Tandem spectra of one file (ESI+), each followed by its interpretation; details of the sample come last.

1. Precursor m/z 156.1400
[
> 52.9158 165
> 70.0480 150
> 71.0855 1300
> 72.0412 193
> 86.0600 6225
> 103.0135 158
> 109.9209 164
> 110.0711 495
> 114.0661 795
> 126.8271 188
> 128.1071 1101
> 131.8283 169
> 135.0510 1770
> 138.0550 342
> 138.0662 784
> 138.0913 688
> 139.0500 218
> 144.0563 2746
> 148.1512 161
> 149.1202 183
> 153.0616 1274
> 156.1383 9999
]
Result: Small ions: 86.0600 C4H8NO+, 71.0855 C5H11+. No confident formula. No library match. Retention time: 44.2 min.

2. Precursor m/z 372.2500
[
> 172.1122 382
> 210.1490 208
> 227.1755 470 = C12H23N2O2+
> 228.1747 2141 = C16H22N+
> 244.2020 254
> 245.1861 535 = C12H25N2O3+
> 245.2011 1711 = C16H25N2+
> 336.2283 665 = C18H30N3O3+ (loss of 2 H2O)
> 337.2123 4995 = C18H29N2O4+ (loss of H2O + NH3)
> 338.2158 693
> 354.2389 6525 = C18H32N3O4+ (loss of H2O)
> 355.2375 9999
]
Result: Ion C18H34N3O5+, likely [M+H]+ of C18H33N3O5; structure open. Retention time: 43.0 min.

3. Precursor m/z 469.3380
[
> 209.1649 301
> 210.1489 410 = C12H20NO2+
> 226.1439 575 = C12H20NO3+
> 227.1755 421 = C12H23N2O2+
> 243.1704 328
> 244.2021 653 = C12H26N3O2+
> 336.2282 618 = C18H30N3O3+
> 337.2123 3759 = C18H29N2O4+
> 338.2158 1841
> 342.2751 503 = C18H36N3O3+
> 353.2072 446 = C18H29N2O5+
> 354.2387 9999 = C18H32N3O4+
> 355.2421 4284
> 356.2262 316
> 433.3177 362
> 434.3015 395
> 451.3279 7890 = C24H43N4O4+ (loss of H2O)
> 452.2715 251
> 452.3322 5683
> 453.3155 1368
> 469.3385 1030 = precursor
]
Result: Ion C24H45N4O5+, likely [M+H]+ of C24H44N4O5; structure open. Retention time: 45.4 min.

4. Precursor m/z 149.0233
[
> 50.9188 253
> 58.0647 324
> 60.8912 279
> 62.0266 217
> 65.9590 312
> 71.0912 255
> 82.0543 246
> 82.9393 260
> 121.0285 9999 = C7H5O2+ (loss of CO)
> 145.8889 298
]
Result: Ion formula probably C8H5O3+. Retention time: 43.0 min.

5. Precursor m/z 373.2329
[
> 114.0914 2167 = C6H12NO+
> 206.1175 231
> 224.1283 1130 = C12H18NO3+
> 242.1387 7704 = C12H20NO4+
> 243.1421 609
> 337.2123 2450 = C18H29N2O4+ (loss of 2 H2O)
> 338.2158 878
> 355.2227 9999 = C18H31N2O5+ (loss of H2O)
> 356.2262 2320
]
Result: Ion C18H33N2O6+, likely [M+H]+ of C18H32N2O6; structure open. A better scan would help confirm this. Retention time: 45.1 min.
Possible structures for C18H32N2O6 [M+H]+ (probability): O=C(O)CCCCC(=O)NCCCCCCNC(=O)CCCCC(=O)O: 21% | O=C(O)CCCCCNC(=O)CCCCCNC(=O)CCCCC(=O)O (in silico): 11% | other: 68%

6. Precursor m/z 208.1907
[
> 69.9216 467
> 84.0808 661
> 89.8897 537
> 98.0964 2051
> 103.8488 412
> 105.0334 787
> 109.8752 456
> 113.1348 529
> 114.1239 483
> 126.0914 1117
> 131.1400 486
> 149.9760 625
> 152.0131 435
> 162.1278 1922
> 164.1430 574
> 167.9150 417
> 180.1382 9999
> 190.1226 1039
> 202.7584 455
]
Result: No confident formula. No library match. Retention time: 43.4 min.

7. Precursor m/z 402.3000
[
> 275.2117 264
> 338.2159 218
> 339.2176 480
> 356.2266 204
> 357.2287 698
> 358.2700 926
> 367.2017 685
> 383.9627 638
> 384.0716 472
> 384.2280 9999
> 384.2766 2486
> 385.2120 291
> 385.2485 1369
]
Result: Ion formula probably C25H40NO3+. Much of the strong signal is not assigned to this ion. Retention time: 45.3 min.

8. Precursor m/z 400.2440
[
> 210.1490 611 = C12H20NO2+
> 227.1755 365
> 228.1595 256
> 245.1861 243
> 255.1704 289
> 337.2122 6523 = C18H29N2O4+ (loss of CH5NO2)
> 354.2388 2644 = C18H32N3O4+ (loss of CH2O2)
> 355.2227 4021 = C18H31N2O5+ (loss of CH3NO)
> 372.2495 290
> 382.2336 9999 = C19H32N3O5+ (loss of H2O)
> 382.2700 1166
> 400.2440 1168 = precursor
]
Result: Ion formula probably C19H34N3O6+. Retention time: 45.4 min.

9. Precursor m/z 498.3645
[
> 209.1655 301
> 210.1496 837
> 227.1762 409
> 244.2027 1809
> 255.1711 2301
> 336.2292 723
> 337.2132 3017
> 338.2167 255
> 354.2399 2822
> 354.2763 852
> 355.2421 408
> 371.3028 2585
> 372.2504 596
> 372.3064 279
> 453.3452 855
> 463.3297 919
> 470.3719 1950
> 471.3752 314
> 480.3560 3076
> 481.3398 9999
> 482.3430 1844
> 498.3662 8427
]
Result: Losses from the precursor: NH3 to 481.3398, H2O to 480.3560, CO to 470.3719. Candidate ion formulas, none certain: C28H49N3NaO3+, score 0.43. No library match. Retention time: 45.1 min.

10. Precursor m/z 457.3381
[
> 244.2021 821 = C12H26N3O2+
> 330.2753 498 = C17H36N3O3+
> 336.2281 292
> 337.2122 782
> 354.2388 1387 = C18H32N3O4+
> 413.1345 286
> 422.3018 997 = C23H40N3O4+ (loss of H2O + NH3)
> 439.3280 9999 = C23H43N4O4+ (loss of H2O)
> 440.3118 2776 = C23H42N3O5+ (loss of NH3)
> 457.3384 1881 = precursor
]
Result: Ion C23H45N4O5+, likely [M+H]+ of C23H44N4O5; structure open. Retention time: 43.6 min.

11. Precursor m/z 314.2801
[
> 100.1121 371 = C6H14N+
> 170.1540 1238 = C10H20NO+
> 184.1334 140
> 187.1806 175
> 198.1489 6552 = C11H20NO2+
> 209.1648 5229
> 210.1487 210
> 227.1755 3056 = C12H23N2O2+ (loss of C5H13N)
> 228.1594 347
> 241.1548 186
> 255.1703 163
> 296.2326 377
> 296.2697 1853 = C17H34N3O+ (loss of H2O)
> 297.2173 5639
> 297.2564 158
> 314.2802 9999 = precursor
]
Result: Ion C17H36N3O2+, likely [M+H]+ of C17H35N3O2; structure open. Retention time: 43.6 min.
Possible structures for C17H35N3O2 [M+H]+ (probability): CCCCCNC(=O)CCCCC(=O)NCCCCCCN (in silico): 19% | other: 81%

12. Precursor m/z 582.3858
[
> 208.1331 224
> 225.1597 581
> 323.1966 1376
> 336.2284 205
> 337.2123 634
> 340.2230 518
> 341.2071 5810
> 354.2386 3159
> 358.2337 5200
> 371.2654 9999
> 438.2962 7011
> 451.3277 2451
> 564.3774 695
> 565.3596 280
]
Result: No confident formula. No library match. Retention time: 43.8 min.

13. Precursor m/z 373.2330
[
> 210.1490 315
> 227.1755 332
> 228.1595 345
> 337.2122 5136 = C18H29N2O4+ (loss of 2 H2O)
> 355.2225 9999 = C18H31N2O5+ (loss of H2O)
> 373.2333 1067 = precursor
]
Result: Ion C18H33N2O6+, likely [M+H]+ of C18H32N2O6; structure open. Retention time: 44.6 min.
Possible structures for C18H32N2O6 [M+H]+ (probability): O=C(O)CCCCC(=O)NCCCCCCNC(=O)CCCCC(=O)O: 23% | O=C(O)CCCCCNC(=O)CCCCCNC(=O)CCCCC(=O)O (in silico): 13% | other: 64%

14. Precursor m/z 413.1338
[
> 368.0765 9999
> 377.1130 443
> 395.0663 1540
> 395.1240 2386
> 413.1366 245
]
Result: Losses from the precursor: H2O to 395.1240, C2H7N to 368.0765. Candidate ion formulas, none certain: C21H21N2O7+, score 0.64. The first would be C21H20N2O7 as [M+H]+. Under C21H21N2O7+: fragments: 395.1240 C21H19N2O6+, 377.1130 C21H17N2O5+, 368.0765 C19H14NO7+. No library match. Retention time: 43.2 min.

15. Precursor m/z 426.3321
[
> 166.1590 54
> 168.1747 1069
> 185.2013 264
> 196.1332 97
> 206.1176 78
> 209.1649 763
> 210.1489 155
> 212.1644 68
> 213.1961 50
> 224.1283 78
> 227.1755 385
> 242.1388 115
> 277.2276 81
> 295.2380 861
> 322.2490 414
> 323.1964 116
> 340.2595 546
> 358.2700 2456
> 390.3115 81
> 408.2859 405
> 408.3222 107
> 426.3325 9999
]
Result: Losses from the precursor: C5H8 to 358.2700. Candidate ion formulas, none certain: C23H44N3O4+, score 0.87. The first would be C23H43N3O4 as [M+H]+. Under C23H44N3O4+: assigned ions: 408.3222 C23H42N3O3+, 358.2700 C18H36N3O4+, 340.2595 C18H34N3O3+, 322.2490 C18H32N3O2+, 295.2380 C17H31N2O2+, 242.1388 C12H20NO4+, 227.1755 C12H23N2O2+, 210.1489 C12H20NO2+, 209.1649 C12H21N2O+, 185.2013 C11H25N2+, 168.1747 C11H22N+. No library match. Retention time: 43.6 min.

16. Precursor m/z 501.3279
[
> 260.1968 1774 = C12H26N3O3+
> 307.2014 760 = C17H27N2O3+
> 325.2118 309
> 352.2230 634 = C18H30N3O4+
> 353.2069 1737 = C18H29N2O5+
> 358.2697 3335 = C18H36N3O4+
> 370.2334 3322 = C18H32N3O5+
> 438.2959 2729 = C23H40N3O5+ (loss of CH5NO2)
> 465.3069 1550 = C24H41N4O5+ (loss of 2 H2O)
> 466.2909 664 = C24H40N3O6+ (loss of H2O + NH3)
> 483.3173 9999 = C24H43N4O6+ (loss of H2O)
> 484.3012 2939 = C24H42N3O7+ (loss of NH3)
> 501.3278 1005 = precursor
]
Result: Ion formula probably C24H45N4O7+. Retention time: 43.7 min.

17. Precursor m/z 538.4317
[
> 168.1748 288 = C11H22N+
> 209.1650 404 = C12H21N2O+
> 210.1490 486 = C12H20NO2+
> 227.1756 171 = C12H23N2O2+
> 244.2022 227 = C12H26N3O2+
> 277.2276 105 = C17H29N2O+
> 294.2542 232 = C17H32N3O+
> 295.2382 388 = C17H31N2O2+
> 336.2283 358 = C18H30N3O3+
> 337.2124 338 = C18H29N2O4+
> 343.3069 206 = C18H39N4O2+
> 354.2389 182 = C18H32N3O4+
> 394.3431 405 = C23H44N3O2+
> 411.3696 1207 = C23H47N4O2+
> 435.3334 356 = C24H43N4O3+
> 452.3597 172 = C24H46N5O3+ (loss of C5H10O)
> 453.3439 738 = C24H45N4O4+ (loss of C5H11N)
> 470.3705 1671 = C24H48N5O4+ (loss of C5H8)
> 503.3961 293 = C29H51N4O3+ (loss of H2O + NH3)
> 520.4225 548 = C29H54N5O3+ (loss of H2O)
> 521.4067 1158 = C29H53N4O4+ (loss of NH3)
> 538.4330 9999 = precursor
]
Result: Ion C29H56N5O4+, likely [M+H]+ of C29H55N5O4; structure open. Retention time: 44.3 min.

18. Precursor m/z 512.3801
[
> 241.1549 1974 = C12H21N2O3+
> 244.2023 1056 = C12H26N3O2+
> 255.1706 1297 = C13H23N2O3+
> 269.1861 1369 = C14H25N2O3+
> 272.1971 1302 = C13H26N3O3+
> 336.2282 1190 = C18H30N3O3+
> 337.2124 6987 = C18H29N2O4+
> 354.2389 7128 = C18H32N3O4+
> 371.2657 1122 = C18H35N4O4+
> 382.2339 5663 = C19H32N3O5+
> 382.2704 1330 = C20H36N3O4+
> 385.2810 871 = C19H37N4O4+
> 385.3177 1420 = C20H41N4O3+
> 411.3695 2220 = C23H47N4O2+
> 449.3127 1576 = C24H41N4O4+ (loss of C2H9NO)
> 466.3389 877 = C24H44N5O4+ (loss of C2H6O)
> 467.3231 9999 = C24H43N4O5+ (loss of C2H7N)
> 484.3495 1306 = C24H46N5O5+ (loss of C2H4)
> 493.3386 9613
> 494.3386 8813
> 495.3212 3213
> 495.3541 9257 = C26H47N4O5+ (loss of NH3)
]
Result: Ion C26H50N5O5+, likely [M+H]+ of C26H49N5O5; structure open. Retention time: 45.2 min.

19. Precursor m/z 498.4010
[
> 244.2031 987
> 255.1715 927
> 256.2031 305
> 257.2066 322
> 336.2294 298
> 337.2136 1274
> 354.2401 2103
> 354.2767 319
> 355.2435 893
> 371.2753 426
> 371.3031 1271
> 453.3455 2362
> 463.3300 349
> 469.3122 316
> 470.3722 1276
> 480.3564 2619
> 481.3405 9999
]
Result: Losses from the precursor: C2H4 to 470.3722, C2H7N to 453.3455. No confident formula. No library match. Retention time: 45.5 min.

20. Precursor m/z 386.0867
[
> 323.1966 840
> 341.2068 326
> 350.0660 2398 = C19H12NO6+ (loss of 2 H2O)
> 368.0765 9999 = C19H14NO7+ (loss of H2O)
> 368.2176 1227
> 368.2542 611
> 369.2170 294
]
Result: Ion formula probably C19H16NO8+. Retention time: 43.1 min.

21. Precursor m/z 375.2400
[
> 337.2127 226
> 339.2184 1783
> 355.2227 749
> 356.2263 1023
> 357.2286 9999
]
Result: Losses from the precursor: H2O to 357.2286, 2 H2O to 339.2184. Candidate ion formulas, none certain: C20H31N4O3+, score 0.50. The first would be C20H30N4O3 as [M+H]+. Under C20H31N4O3+: fragments: 357.2286 C20H29N4O2+, 339.2184 C20H27N4O+. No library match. Retention time: 44.7 min.

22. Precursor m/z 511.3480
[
> 336.2287 407 = C18H30N3O3+
> 337.2128 262
> 348.2652 289
> 354.2394 589 = C18H32N3O4+
> 355.2234 496 = C18H31N2O5+
> 366.2758 700 = C20H36N3O3+
> 451.3287 527 = C24H43N4O4+ (loss of C2H4O2)
> 452.3128 229
> 475.3290 1054 = C26H43N4O4+ (loss of 2 H2O)
> 493.3390 9999 = C26H45N4O5+ (loss of H2O)
> 494.3434 235
> 511.3495 1686 = precursor
]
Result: Ion C26H47N4O6+, likely [M+H]+ of C26H46N4O6; structure open. Retention time: 44.4 min.

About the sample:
Source given for the study: environmental samples
Acquired on: LTQ Orbitrap Velos Pro
Microcosm type: abiotic
Health: hydraulic fracturing impacted
Material: stream water
Time: day 0
Setting: Laurel stream
Treatment: DBNPA biocide
Dataset: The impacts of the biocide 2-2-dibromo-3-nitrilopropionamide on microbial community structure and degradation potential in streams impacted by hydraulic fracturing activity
